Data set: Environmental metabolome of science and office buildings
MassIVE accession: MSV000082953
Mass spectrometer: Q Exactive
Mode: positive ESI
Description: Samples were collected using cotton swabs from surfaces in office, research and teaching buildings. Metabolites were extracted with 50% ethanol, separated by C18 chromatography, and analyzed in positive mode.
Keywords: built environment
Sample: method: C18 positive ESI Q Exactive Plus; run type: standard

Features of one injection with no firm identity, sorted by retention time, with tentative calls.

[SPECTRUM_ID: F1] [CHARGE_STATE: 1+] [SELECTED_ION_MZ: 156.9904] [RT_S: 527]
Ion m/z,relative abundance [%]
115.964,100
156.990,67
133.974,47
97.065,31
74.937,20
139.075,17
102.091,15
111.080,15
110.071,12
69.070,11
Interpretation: Reads as inorganic or metal-containing ion. A better scan would help confirm this. (p = 0.78)

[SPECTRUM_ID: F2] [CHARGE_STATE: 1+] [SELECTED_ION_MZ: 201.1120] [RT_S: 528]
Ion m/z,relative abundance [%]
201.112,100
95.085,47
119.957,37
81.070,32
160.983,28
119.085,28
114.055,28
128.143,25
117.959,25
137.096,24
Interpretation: Tentative composition C10H17O4+. The call may need more than this one scan.

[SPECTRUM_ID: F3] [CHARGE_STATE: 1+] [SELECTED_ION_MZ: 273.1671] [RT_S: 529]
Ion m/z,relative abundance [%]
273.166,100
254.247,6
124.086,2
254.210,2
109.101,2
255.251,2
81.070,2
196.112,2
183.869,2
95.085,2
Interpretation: Small ions: 124.086 C6H10N3+, 109.101 C8H13+, 95.085 C7H11+, 81.070 C6H9+. Formula: undetermined. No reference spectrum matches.

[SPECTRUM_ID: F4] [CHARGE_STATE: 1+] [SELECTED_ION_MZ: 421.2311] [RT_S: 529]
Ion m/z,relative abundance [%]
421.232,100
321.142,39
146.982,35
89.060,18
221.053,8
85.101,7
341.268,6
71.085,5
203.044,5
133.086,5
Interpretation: Likely Tri(butoxyethyl)phosphate, CCCCOCCOP(=O)(OCCOCCCC)OCCOCCCC (C18H39O7P, [M+Na]+). Likely class: Organic phosphoric acids and derivatives. (p = 0.87).
Possible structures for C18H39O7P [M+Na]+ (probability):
  Tri(butoxyethyl)phosphate, CCCCOCCOP(=O)(OCCOCCCC)OCCOCCCC (87%)
  something else (13%)
Assigned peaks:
  71.085 C5H11+
  85.101 C6H13+
  89.060 C4H9O2+
  133.086 C6H13O3+
  146.982 C2H5NaO4P+
  203.044 C6H13NaO4P+
  321.142 C12H27NaO6P+
  421.232 C18H39NaO7P+ precursor

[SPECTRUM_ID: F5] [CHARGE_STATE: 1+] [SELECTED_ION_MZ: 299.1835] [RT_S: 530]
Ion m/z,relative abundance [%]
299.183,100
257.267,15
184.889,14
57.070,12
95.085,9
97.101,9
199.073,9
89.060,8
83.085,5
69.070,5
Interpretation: Tentative composition C14H28NaO5+. A better scan would help confirm this. (p = 0.66).
Possible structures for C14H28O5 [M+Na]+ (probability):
  2,3,14-trihydroxytetradecanoic acid, O=C(O)C(O)C(O)CCCCCCCCCCCO (12%)
  something else (88%)
Assigned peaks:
  57.070 C4H9+
  69.070 C5H9+
  83.085 C6H11+
  89.060 C4H9O2+
  95.085 C7H11+
  97.101 C7H13+
  299.183 C14H28NaO5+ precursor

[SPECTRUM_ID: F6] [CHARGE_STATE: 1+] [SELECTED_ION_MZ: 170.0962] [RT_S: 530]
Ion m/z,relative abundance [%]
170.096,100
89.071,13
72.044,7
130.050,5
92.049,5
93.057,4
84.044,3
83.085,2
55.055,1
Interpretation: Composition C12H12N+; not identified further. Possibly formed in the source.

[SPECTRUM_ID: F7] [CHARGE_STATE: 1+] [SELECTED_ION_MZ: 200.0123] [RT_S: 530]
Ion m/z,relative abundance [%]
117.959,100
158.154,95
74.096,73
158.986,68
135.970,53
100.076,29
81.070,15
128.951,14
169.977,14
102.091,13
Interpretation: Formula: undetermined. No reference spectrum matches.

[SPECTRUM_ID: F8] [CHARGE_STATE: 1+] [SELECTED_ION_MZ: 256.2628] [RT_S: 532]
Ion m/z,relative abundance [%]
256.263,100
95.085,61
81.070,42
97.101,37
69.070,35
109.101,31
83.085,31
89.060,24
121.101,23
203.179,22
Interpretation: Likely formula C16H33NO ([M+H]+, ion C16H34NO+). (p = 0.74).
Possible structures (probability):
  Palmitamide, CCCCCCCCCCCCCCCC(N)=O as [M+H]+ (30%)
  hexadec-9-en-2-one, CCCCCCC=CCCCCCCC(C)=O as [M+NH4]+ (3%)
  something else (67%)
Assigned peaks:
  69.070 C5H9+
  81.070 C6H9+
  83.085 C6H11+
  95.085 C7H11+
  97.101 C7H13+
  109.101 C8H13+
  121.101 C9H13+
  256.263 C16H34NO+ precursor
